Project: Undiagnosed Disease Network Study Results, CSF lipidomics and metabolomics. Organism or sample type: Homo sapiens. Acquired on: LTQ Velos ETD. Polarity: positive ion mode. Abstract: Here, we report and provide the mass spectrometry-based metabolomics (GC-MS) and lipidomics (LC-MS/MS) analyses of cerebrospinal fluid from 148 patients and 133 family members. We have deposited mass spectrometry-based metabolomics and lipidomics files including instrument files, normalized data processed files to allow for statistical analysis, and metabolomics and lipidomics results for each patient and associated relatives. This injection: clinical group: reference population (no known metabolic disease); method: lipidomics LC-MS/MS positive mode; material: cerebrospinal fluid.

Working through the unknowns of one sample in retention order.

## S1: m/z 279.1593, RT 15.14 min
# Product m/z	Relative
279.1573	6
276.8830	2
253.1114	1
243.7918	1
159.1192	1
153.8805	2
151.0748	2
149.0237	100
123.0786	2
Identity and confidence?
[M+H]+ of C16H22O4; a weak lead is Dibutyl phthalate, CCCCOC(=O)c1ccccc1C(=O)OCCCC or something close to it. Confidence 0.52.
Possible structures for C16H22O4 [M+H]+ (probability): Dibutyl phthalate, CCCCOC(=O)c1ccccc1C(=O)OCCCC, p=52% | Diisobutyl phthalate, CC(C)COC(=O)c1ccccc1C(=O)OCC(C)C, p=7% | Octyl hydrogen phthalate, CCCCCCCCOC(=O)c1ccccc1C(=O)O, p=5% | none of these, p=36%
Peak formulas, by exact mass: m/z 149.0237 C8H5O3+ | m/z 279.1573 precursor

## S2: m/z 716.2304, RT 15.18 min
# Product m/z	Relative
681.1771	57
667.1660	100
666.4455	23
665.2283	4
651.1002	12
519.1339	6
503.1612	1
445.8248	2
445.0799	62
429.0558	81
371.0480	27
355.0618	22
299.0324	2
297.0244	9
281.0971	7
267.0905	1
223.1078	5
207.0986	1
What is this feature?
Reads as siloxane background ion. This scan alone may not settle the call. Confidence 0.93.

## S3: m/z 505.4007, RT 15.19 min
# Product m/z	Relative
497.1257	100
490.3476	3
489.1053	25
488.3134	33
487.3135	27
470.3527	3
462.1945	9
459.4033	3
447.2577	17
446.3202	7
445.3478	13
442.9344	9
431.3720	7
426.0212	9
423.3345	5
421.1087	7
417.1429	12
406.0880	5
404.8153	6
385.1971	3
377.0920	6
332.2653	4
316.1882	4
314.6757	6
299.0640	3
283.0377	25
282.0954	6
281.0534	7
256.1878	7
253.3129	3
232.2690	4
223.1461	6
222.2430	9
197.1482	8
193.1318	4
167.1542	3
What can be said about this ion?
Ion formula probably C30H53N2O4+. This scan alone may not settle the call. Much of the strong signal is not assigned to this ion.

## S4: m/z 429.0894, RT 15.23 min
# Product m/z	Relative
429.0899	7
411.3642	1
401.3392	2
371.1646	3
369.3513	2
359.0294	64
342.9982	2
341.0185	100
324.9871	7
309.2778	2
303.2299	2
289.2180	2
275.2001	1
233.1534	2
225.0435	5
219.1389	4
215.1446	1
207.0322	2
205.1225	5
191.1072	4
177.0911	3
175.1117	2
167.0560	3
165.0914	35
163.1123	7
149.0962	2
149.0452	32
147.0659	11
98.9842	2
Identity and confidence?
Reads as siloxane background ion. Confidence 0.95.

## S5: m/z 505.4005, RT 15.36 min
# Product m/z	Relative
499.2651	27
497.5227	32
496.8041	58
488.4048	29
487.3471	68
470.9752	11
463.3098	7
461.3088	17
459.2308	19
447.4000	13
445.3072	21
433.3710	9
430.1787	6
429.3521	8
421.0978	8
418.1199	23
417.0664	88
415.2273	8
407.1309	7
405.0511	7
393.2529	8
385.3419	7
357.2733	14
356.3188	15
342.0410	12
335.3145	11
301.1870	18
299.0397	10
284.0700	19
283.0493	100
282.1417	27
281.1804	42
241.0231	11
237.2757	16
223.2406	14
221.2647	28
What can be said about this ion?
Ion formula probably C30H53N2O4+. This scan alone may not settle the call. Much of the strong signal is not assigned to this ion.

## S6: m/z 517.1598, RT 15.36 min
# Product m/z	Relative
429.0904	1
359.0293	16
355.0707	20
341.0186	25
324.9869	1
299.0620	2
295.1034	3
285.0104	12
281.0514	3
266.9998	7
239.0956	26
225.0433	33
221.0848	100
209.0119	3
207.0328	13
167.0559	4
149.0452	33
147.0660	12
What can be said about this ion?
Reads as siloxane background ion. Confidence 0.95.

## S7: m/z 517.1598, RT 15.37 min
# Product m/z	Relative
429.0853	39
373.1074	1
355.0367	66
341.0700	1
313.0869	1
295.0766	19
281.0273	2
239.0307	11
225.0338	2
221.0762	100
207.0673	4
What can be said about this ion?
Reads as siloxane background ion. This scan alone may not settle the call. Confidence 0.93.

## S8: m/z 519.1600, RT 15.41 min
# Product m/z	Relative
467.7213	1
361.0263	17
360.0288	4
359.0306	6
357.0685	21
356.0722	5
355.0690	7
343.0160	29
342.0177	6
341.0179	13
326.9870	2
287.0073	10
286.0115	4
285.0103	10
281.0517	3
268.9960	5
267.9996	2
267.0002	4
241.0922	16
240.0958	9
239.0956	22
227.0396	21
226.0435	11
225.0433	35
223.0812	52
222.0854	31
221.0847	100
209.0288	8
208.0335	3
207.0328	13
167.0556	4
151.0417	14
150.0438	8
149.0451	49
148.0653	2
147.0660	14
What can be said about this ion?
Reads as siloxane background ion. Confidence 0.95.

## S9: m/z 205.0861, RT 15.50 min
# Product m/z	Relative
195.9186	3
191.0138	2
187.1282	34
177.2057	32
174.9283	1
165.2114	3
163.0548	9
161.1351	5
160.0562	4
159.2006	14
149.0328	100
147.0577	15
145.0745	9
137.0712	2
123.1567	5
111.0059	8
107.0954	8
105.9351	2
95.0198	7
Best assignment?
Ion formula probably C12H13O3+. This scan alone may not settle the call. Much of the strong signal is not assigned to this ion.

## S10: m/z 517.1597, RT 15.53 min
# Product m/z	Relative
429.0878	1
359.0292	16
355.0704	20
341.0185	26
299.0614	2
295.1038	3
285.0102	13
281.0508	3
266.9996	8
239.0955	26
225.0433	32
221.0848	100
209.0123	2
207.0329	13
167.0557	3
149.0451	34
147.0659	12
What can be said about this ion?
Reads as siloxane background ion. Confidence 0.95.

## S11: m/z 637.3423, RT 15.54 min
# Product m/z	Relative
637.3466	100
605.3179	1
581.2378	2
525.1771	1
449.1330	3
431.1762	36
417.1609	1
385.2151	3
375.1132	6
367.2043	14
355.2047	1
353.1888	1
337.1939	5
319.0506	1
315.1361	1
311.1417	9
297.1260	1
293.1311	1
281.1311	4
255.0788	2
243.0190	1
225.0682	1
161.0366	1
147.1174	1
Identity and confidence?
Ranked ion formulas (unconfirmed): C34H55O7P2+ 0.45.

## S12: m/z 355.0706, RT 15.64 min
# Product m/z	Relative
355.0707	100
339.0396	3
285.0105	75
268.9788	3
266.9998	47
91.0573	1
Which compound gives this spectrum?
Reads as siloxane background ion. Confidence 0.95.

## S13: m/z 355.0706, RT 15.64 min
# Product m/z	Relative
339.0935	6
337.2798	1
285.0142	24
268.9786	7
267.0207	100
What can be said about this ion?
Reads as siloxane background ion. This scan alone may not settle the call. Confidence 0.93.

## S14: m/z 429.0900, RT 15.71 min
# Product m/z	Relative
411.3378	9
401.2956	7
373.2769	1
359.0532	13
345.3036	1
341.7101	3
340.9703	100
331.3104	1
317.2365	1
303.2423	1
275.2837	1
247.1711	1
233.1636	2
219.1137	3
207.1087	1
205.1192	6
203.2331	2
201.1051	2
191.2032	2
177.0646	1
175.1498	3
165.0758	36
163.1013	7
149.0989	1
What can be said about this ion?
Reads as siloxane background ion. This scan alone may not settle the call. Confidence 0.93.

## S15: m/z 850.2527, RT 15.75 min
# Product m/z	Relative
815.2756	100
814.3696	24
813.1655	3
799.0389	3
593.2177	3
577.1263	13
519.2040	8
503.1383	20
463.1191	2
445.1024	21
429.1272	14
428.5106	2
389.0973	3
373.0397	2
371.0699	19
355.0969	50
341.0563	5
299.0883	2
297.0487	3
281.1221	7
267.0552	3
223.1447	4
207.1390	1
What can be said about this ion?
Reads as siloxane background ion. This scan alone may not settle the call. Confidence 0.93.

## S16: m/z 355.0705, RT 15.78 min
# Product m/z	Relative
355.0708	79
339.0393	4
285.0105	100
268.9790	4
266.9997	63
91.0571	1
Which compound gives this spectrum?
Reads as siloxane background ion. Confidence 0.95.
